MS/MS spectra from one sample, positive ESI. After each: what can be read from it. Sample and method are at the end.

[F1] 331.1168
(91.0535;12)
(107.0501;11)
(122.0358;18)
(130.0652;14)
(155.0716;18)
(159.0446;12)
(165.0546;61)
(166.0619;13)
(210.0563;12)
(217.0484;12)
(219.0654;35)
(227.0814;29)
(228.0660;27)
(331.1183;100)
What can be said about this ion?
Ion formula probably C18H19O6+. Retention time: 8.4 min.
Chance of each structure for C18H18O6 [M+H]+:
15% Veratril, COc1ccc(C(=O)C(=O)c2ccc(OC)c(OC)c2)cc1OC
4% 1,2-bis(3,5-dimethoxyphenyl)ethane-1,2-dione, COc1cc(OC)cc(C(=O)C(=O)c2cc(OC)cc(OC)c2)c1
81% none of these

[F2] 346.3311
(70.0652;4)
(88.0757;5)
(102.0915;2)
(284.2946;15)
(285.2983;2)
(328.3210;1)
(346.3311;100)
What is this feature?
Fragment formulas: 284.2946 C18H38NO+, 102.0915 C5H12NO+, 88.0757 C4H10NO+, 70.0652 C4H8N+. Tentatively 2-[2-(2-hydroxyethoxy)ethyl-tetradecylamino]ethanol, CCCCCCCCCCCCCCN(CCO)CCOCCO or a related isomer (C20H43NO3, [M+H]+). Retention time: 8.7 min.
Chance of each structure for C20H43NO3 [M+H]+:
54% 2-[2-(2-hydroxyethoxy)ethyl-tetradecylamino]ethanol, CCCCCCCCCCCCCCN(CCO)CCOCCO
46% none of these

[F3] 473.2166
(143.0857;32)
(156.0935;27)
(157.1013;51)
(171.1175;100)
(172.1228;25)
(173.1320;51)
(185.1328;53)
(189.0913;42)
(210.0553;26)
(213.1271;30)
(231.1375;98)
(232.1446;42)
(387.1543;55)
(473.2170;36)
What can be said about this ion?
Assigned ions: 231.1375 C15H19O2+, 171.1175 C13H15+. Ion formula probably C26H33O8+. Retention time: 8.5 min.

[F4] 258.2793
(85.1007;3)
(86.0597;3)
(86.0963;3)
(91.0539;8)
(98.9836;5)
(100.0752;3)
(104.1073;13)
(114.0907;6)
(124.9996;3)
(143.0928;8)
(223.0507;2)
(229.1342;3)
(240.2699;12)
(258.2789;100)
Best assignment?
Precursor loses H2O to 240.2699. Assigned ions: 240.2699 C16H34N+, 104.1073 C5H14NO+, 86.0963 C5H12N+, 85.1007 C6H13+. Ion formula probably C16H36NO+. Retention time: 8.7 min.

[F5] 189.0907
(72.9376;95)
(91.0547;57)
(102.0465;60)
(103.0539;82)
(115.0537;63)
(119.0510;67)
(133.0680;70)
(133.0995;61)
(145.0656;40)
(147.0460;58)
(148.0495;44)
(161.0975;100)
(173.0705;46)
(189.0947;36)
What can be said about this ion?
Assigned ions: 145.0656 C10H9O+, 115.0537 C9H7+, 103.0539 C8H7+, 91.0547 C7H7+. Ion formula probably C12H13O2+. Some main peaks are unassigned, so the spectrum may be mixed. Retention time: 8.1 min.

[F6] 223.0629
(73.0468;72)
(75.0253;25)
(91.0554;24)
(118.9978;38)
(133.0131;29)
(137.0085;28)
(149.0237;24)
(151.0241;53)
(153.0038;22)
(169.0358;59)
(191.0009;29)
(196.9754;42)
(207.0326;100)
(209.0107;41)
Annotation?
Composition C9H19S3+; not identified further. This scan alone may not settle the call. Some main peaks are unassigned, so the spectrum may be mixed. Retention time: 8.4 min.

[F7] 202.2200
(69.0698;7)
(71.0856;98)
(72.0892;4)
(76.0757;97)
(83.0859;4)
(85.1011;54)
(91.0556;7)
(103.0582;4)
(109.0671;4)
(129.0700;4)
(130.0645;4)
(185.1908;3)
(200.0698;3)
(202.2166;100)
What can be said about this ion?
Not annotated. Retention time: 8.2 min.

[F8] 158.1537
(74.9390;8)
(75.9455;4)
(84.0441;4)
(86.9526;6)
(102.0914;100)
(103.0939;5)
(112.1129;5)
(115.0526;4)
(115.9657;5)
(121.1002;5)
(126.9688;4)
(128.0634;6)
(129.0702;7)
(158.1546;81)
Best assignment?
Precursor loses C4H8 to 102.0914. Peaks explained: 112.1129 C7H14N+, 102.0914 C5H12NO+. C9H20NO+; most likely C9H19NO as [M+H]+. No structure assigned. Retention time: 8.2 min.

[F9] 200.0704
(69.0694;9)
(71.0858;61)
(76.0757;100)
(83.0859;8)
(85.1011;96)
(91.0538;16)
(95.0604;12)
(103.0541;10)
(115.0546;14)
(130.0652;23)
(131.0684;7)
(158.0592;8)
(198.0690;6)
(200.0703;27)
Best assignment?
Small ions: 130.0652 C9H8N+, 115.0546 C9H7+, 103.0541 C8H7+, 95.0604 C5H7N2+, 91.0538 C7H7+, 76.0757 C3H10NO+. Often a marker: 130.0652 (indole methylene), 91.0538 (benzyl or tropylium); isomers are possible. Retention time: 8.2 min.

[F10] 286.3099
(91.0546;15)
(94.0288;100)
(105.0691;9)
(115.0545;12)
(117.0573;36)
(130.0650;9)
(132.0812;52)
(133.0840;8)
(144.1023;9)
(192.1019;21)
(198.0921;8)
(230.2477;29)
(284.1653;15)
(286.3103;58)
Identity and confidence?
Precursor loses C4H8 to 230.2477. Ion formula probably C18H40NO+. Retention time: 8.6 min.

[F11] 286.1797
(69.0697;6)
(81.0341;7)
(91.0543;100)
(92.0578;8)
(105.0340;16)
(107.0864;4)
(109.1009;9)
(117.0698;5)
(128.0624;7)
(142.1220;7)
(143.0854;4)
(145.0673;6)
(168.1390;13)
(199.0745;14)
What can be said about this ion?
C18H24NO2+; most likely C18H23NO2 as [M+H]+. No structure assigned. Retention time: 8.3 min.

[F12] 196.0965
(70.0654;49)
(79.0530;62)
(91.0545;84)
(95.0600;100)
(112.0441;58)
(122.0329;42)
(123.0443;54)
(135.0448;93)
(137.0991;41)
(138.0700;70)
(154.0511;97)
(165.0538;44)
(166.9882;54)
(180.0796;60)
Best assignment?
Precursor loses CH5N to 165.0538, C3H6 to 154.0511. Assigned ions: 135.0448 C8H7O2+, 123.0443 C7H7O2+, 91.0545 C7H7+, 70.0654 C4H8N+. Composition C10H14NO3+; not identified further. Some main peaks are unassigned, so the spectrum may be mixed. Retention time: 8.9 min.

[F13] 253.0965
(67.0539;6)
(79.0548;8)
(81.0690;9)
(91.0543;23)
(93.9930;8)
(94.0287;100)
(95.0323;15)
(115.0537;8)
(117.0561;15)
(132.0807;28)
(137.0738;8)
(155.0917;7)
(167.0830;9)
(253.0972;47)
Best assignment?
Peaks explained: 132.0807 C9H10N+, 94.0287 C5H4NO+, 91.0543 C7H7+. C15H13N2O2+; most likely C15H12N2O2 as [M+H]+. No structure assigned. Retention time: 8.6 min.

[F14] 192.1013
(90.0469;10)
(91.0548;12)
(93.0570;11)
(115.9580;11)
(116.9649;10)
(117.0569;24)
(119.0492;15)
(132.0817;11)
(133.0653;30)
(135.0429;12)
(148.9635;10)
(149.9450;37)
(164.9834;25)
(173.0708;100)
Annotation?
Precursor loses C2H4O2 to 132.0817. Fragments: 133.0653 C9H9O+, 132.0817 C9H10N+, 119.0492 C8H7O+, 91.0548 C7H7+. Ion formula probably C11H14NO2+. Some main peaks are unassigned, so the spectrum may be mixed. Retention time: 8.5 min.

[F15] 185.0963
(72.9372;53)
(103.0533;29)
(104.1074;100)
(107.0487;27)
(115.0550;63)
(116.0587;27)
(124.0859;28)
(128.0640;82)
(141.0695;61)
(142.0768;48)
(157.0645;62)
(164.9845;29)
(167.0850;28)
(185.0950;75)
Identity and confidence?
Precursor loses H2O to 167.0850, C2H4 to 157.0645, C6H6 to 107.0487. Ion formula probably C13H13O+. This scan alone may not settle the call. Some main peaks are unassigned, so the spectrum may be mixed. Retention time: 8.1 min.

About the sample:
Organism or sample type: Talaromyces amestolkiae
Instrument: impact II
Preparation in this study: Fungal extracts analyzed on a Bruker Impact II QTOF mass spectrometer.
Material: fungal extract
Dataset: Set of Amazonian fungal strains part 3
MassIVE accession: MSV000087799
